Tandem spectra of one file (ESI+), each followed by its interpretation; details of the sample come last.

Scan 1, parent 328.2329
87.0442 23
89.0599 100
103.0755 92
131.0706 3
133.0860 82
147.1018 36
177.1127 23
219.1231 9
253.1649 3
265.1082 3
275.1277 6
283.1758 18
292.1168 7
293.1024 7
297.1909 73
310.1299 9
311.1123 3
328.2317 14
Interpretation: C14H34NO7+; most likely C14H30O7 as [M+NH4]+. No structure assigned. Retention 3.7 min.
Annotated peaks: 328.2317 precursor; 297.1909 C13H29O7+ (loss of CH5N); 283.1758 C12H27O7+ (loss of C2H7N); 177.1127 C8H17O4+ (loss of C6H17NO3); 147.1018 C7H15O3+ (loss of C7H19NO4); 103.0755 C5H11O2+; 89.0599 C4H9O2+; 87.0442 C4H7O2+
Ranked candidates for C14H30O7 [M+NH4]+: COCCOCCOCCOCCOCCOCCOC, p=16%; COCCOCCOCCOCCCOCCOCCO, p=8%; CCOCCOCCOCCOCCOCCOCCO, p=3%; not listed, p=73%

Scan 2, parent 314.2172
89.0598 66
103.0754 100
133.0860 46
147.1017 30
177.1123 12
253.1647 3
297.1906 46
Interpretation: Likely hexaethylene glycol monomethyl ether, COCCOCCOCCOCCOCCOCCO (C13H28O7, [M+NH4]+). Likely class: Organooxygen compounds. Retention 3.6 min.
Annotated peaks: 297.1906 C13H29O7+ (loss of NH3); 147.1017 C7H15O3+ (*CCOCCOCCOC); 103.0754 C5H11O2+ (*CCOCCOC); 89.0598 C4H9O2+
Ranked candidates for C13H28O7 [M+NH4]+: hexaethylene glycol monomethyl ether, COCCOCCOCCOCCOCCOCCO, p=80%; not listed, p=20%

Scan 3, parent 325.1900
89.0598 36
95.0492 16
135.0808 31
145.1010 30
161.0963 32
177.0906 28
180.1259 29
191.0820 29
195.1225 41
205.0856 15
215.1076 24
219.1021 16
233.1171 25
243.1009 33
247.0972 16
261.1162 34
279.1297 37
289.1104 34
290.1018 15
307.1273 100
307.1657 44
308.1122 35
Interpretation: Fragments with one fitting formula: 145.1010 C11H13+, 135.0808 C9H11O+, 95.0492 C6H7O+, 89.0598 C4H9O2+. Often a marker: 89.0598 (polyethylene glycol unit); isomers are possible. No confident formula. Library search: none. Retention 3.7 min.

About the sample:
Source given for the study: environmental samples
Instrument: Q Exactive
Study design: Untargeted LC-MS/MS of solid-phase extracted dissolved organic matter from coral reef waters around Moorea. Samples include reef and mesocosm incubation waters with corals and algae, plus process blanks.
Extract: solid-phase extraction (PPL)
Material: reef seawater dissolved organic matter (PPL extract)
Setting: coral reef, Moorea
Data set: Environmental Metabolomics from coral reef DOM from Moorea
